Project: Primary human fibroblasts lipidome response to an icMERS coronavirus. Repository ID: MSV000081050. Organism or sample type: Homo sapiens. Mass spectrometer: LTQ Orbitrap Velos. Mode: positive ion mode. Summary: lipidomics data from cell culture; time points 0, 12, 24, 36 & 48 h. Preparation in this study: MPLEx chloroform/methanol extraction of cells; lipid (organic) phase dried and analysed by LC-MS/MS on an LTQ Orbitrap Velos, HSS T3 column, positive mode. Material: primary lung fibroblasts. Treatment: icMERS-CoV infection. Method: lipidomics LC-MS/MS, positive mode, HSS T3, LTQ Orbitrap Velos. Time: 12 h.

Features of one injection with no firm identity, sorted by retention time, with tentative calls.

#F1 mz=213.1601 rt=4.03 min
96.0805 <37>[C6H10N+] 98.0962 <127>[C6H12N+] 112.1122 <36>[C7H14N+] 138.1278 <195>[C9H16N+ (C2H5NO2 lost)] 139.1116 <28>[C9H15O+ (C2H6N2O lost)] 140.1436 <51>[C9H18N+ (C2H3NO2 lost)] 149.0954 <19>[C10H13O+ (CH8N2O lost)] 149.1326 <22> 153.0914 <35>[C9H13O2+ (C2H8N2 lost)] 153.1387 <142>[C9H17N2+ (C2H4O2 lost)] 154.1236 <25> 156.1018 <24>[C8H14NO2+ (C3H7N lost)] 167.1431 <42> 177.0914 <99> 181.0878 <16> 195.1013 <75> 195.1380 <27> 213.1598 <999>[C11H21N2O2+ precursor]
Best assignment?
Tentative composition C11H21N2O2+.

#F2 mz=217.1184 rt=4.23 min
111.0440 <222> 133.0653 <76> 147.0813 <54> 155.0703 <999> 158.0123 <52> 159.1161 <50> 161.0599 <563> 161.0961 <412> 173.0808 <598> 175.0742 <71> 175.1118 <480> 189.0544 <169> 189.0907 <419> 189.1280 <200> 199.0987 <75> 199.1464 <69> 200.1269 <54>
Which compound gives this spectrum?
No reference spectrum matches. No formula scored well. Low-mass fragments fit 155.0703 C8H11O3+, 111.0440 C6H7O2+.

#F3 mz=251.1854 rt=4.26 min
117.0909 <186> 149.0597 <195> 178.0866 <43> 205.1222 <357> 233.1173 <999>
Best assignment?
Tentative composition C12H27O5+. Some main peaks are unassigned, so the spectrum may be mixed.

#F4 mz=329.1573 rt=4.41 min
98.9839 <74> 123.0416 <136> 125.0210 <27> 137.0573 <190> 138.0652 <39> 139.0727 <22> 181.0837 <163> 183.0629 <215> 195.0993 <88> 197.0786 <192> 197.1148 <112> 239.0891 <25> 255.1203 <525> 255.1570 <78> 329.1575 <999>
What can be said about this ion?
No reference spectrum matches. Tentative formulas, best first: C14H26NaO7+ (score 0.15, explains 96%). Mass differences fit C2H2O3 to 255.1570, C5H8O4 to 197.1148.

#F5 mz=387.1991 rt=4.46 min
123.0415 <107>[C5H8NaO2+] 137.0573 <97>[C6H10NaO2+] 138.0651 <44> 139.0730 <42>[C6H12NaO2+] 181.0836 <278>[C8H14NaO3+] 183.0629 <247>[C7H12NaO4+] 195.0993 <413>[C9H16NaO3+] 197.0786 <75>[C8H14NaO4+] 197.1142 <56>[C9H18NaO3+] 239.1258 <91>[C11H20NaO4+] 253.1410 <141>[C12H22NaO4+] 255.1204 <294>[C11H20NaO5+] 255.1568 <91>[C12H24NaO4+] 295.1513 <17>[C14H24NaO5+ (C3H8O3 lost)] 313.1620 <368>[C14H26NaO6+ (C3H6O2 lost)] 327.2151 <69> 387.1996 <999>[C17H32NaO8+ precursor]
Annotation?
Likely formula C17H32O8 ([M+Na]+, ion C17H32NaO8+).

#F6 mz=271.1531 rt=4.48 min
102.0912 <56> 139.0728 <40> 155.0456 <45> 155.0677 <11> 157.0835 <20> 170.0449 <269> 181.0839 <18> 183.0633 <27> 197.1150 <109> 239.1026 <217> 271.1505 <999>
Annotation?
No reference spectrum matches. No formula scored well. Low-mass fragments fit 102.0912 C5H12NO+.

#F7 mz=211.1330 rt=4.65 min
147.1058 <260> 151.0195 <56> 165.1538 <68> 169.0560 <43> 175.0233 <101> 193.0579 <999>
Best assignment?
The ion is C12H19O3+. This scan alone may not settle the call. Some main peaks are unassigned, so the spectrum may be mixed.

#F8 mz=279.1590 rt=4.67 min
123.0804 <56>[C8H11O+] 125.0965 <81>[C8H13O+] 139.9680 <42> 141.9339 <46> 149.0233 <459>[C8H5O3+] 149.0599 <252>[C9H9O2+] 151.0748 <43>[C9H11O2+] 161.1321 <47>[C12H17+] 163.1119 <49>[C11H15O+] 177.1262 <45> 191.1054 <108> 193.0478 <77> 201.0465 <68> 219.1394 <63> 221.1150 <151> 221.1561 <48> 261.1470 <110> 279.1562 <999>[C16H23O4+ precursor]
Best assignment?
Likely formula C16H22O4 ([M+H]+, ion C16H23O4+).

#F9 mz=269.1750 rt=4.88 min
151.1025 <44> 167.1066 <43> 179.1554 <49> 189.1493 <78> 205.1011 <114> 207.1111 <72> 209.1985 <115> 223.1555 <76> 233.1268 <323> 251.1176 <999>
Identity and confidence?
The ion is C15H25O4+. This scan alone may not settle the call. Some main peaks are unassigned, so the spectrum may be mixed.

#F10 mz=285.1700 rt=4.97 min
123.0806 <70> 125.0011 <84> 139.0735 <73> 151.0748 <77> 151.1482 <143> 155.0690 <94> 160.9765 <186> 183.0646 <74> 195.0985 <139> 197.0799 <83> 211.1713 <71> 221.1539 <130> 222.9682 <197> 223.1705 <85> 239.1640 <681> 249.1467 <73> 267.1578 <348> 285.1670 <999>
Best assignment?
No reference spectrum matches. Tentative formulas, best first: C15H25O5+ (score 0.94, explains 51%). Top candidate: [M+H]+ of C15H24O5. Under C15H25O5+: assigned ions: 267.1578 C15H23O4+, 239.1640 C14H23O3+, 221.1539 C14H21O2+, 197.0799 C10H13O4+, 183.0646 C9H11O4+, 151.1482 C11H19+, 151.0748 C9H11O2+, 123.0806 C8H11O+. Mass differences fit CH2O2 to 239.1640, CH2O2 + H2O to 221.1539.

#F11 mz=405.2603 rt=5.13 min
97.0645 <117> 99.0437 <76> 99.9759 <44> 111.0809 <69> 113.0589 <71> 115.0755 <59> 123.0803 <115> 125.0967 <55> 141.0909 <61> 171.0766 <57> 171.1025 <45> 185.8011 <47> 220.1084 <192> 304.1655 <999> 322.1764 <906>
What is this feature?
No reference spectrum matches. Tentative formulas, best first: C19H37N2O7+ (score 0.20, explains 83%). Low-mass fragments fit 171.0766 C7H11N2O3+, 141.0909 C8H13O2+, 125.0967 C8H13O+, 123.0803 C8H11O+, 115.0755 C6H11O2+, 111.0809 C7H11O+, 97.0645 C6H9O+.

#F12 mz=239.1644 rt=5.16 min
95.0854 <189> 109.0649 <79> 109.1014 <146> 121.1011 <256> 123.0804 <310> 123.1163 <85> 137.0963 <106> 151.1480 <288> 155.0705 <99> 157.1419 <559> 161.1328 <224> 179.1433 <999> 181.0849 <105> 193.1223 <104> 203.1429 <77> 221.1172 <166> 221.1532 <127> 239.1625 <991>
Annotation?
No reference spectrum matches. No formula scored well. Mass differences fit H2O to 221.1532, C2H6O to 193.1223, C2H4O2 to 179.1433. Low-mass fragments fit 161.1328 C12H17+, 155.0705 C8H11O3+, 151.1480 C11H19+, 137.0963 C9H13O+, 123.1163 C9H15+, 123.0804 C8H11O+, 121.1011 C9H13+, 109.1014 C8H13+, 109.0649 C7H9O+, 95.0854 C7H11+.

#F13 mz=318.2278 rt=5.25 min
97.0647 <595>[C6H9O+] 99.0437 <999>[C5H7O2+] 99.0793 <311> 101.0602 <524>[C5H9O2+] 111.0803 <406>[C7H11O+] 113.0592 <527>[C6H9O2+] 115.0749 <392>[C6H11O2+] 123.0802 <314>[C8H11O+] 129.9552 <236> 175.1575 <297> 219.7518 <304> 237.1425 <424> 239.7530 <292> 272.2090 <337>
Which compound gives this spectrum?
Tentative composition C16H32NO5+.

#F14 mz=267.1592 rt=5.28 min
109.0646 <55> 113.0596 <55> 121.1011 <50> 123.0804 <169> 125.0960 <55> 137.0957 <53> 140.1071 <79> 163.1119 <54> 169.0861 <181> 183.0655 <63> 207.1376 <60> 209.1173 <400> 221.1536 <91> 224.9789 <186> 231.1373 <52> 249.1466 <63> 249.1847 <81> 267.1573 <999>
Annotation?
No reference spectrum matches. No formula scored well. Mass differences fit 2 H2O to 231.1373, CH2O2 to 221.1536, C2H4O2 to 207.1376, C6H10O4 to 121.1011. Low-mass fragments fit 163.1119 C11H15O+, 125.0960 C8H13O+, 123.0804 C8H11O+, 121.1011 C9H13+, 113.0596 C6H9O2+, 109.0646 C7H9O+.

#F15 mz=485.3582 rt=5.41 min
102.0912 <664>[C5H12NO+] 123.1169 <54>[C9H15+] 128.1070 <45>[C7H14NO+] 184.1696 <159>[C11H22NO+] 302.1965 <251>[C15H28NO5+] 424.3056 <29>[C24H42NO5+ (C2H7NO lost)] 485.3585 <999>[C26H49N2O6+ precursor]
What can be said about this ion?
[M+H]+ of C26H48N2O6, probably CC1(C)CC(OC(=O)CCC(=O)OC2CC(C)(C)N(CCO)C(C)(C)C2)CC(C)(C)N1CCO.
Possible structures for C26H48N2O6 [M+H]+ (probability): 71% CC1(C)CC(OC(=O)CCC(=O)OC2CC(C)(C)N(CCO)C(C)(C)C2)CC(C)(C)N1CCO; 4% CCON1C(C)(C)CC(OC(=O)CCC(=O)OC2CC(C)(C)N(OCC)C(C)(C)C2)CC1(C)C; 25% something else

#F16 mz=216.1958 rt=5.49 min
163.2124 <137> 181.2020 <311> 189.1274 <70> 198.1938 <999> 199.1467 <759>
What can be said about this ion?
Tentative composition C12H26NO2+. Some main peaks are unassigned, so the spectrum may be mixed.

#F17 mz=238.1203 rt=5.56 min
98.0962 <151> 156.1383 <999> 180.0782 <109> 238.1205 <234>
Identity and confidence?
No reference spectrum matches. Tentative formulas, best first: C9H21NO4P+ (score 0.49, explains 69%). Low-mass fragments fit 156.1383 C9H18NO+, 98.0962 C6H12N+.

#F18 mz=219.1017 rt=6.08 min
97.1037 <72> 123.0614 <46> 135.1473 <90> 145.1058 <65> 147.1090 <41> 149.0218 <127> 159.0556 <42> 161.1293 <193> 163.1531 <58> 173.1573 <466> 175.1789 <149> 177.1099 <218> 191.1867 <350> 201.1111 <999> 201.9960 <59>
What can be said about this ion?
The ion is C13H15O3+. This scan alone may not settle the call. Some main peaks are unassigned, so the spectrum may be mixed.

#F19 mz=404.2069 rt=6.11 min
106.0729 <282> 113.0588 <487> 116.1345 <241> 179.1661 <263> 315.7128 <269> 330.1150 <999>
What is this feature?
Tentative composition C22H30NO6+.

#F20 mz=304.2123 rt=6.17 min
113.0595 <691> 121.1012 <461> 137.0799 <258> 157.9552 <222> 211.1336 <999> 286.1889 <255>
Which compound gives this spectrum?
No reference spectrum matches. Tentative formulas, best first: C15H30NO5+ (score 0.36, explains 63%). Low-mass fragments fit 113.0595 C6H9O2+.

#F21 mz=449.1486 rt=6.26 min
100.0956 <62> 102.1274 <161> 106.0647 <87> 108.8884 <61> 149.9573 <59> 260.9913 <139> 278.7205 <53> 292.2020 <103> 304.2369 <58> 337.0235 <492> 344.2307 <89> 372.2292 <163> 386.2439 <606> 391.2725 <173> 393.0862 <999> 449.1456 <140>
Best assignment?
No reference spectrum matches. No formula scored well. Mass differences fit C4H8 to 393.0862. Low-mass fragments fit 106.0647 C7H8N+, 102.1274 C6H16N+.

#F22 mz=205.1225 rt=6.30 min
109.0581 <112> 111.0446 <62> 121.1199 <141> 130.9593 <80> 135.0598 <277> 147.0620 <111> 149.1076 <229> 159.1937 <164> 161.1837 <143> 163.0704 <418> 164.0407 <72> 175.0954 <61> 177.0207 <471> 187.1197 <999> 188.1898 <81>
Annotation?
The ion is C13H17O2+. This scan alone may not settle the call. Some main peaks are unassigned, so the spectrum may be mixed.

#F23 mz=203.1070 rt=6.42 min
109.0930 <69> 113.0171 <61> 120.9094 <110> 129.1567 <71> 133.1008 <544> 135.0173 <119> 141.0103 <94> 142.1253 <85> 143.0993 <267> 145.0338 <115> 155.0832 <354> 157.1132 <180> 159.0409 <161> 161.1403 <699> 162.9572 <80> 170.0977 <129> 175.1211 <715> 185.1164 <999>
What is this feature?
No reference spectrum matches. No formula scored well. Low-mass fragments fit 133.1008 C10H13+.

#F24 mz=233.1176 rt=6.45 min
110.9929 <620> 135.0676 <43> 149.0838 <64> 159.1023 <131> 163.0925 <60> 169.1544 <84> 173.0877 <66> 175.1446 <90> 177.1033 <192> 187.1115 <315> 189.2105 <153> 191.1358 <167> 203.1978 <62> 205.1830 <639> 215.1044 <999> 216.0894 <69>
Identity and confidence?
Tentative composition C14H17O3+. Some main peaks are unassigned, so the spectrum may be mixed.

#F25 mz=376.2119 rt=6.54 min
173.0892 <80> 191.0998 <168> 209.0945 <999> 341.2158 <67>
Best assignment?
The ion is C21H30NO5+. This scan alone may not settle the call. Some main peaks are unassigned, so the spectrum may be mixed.
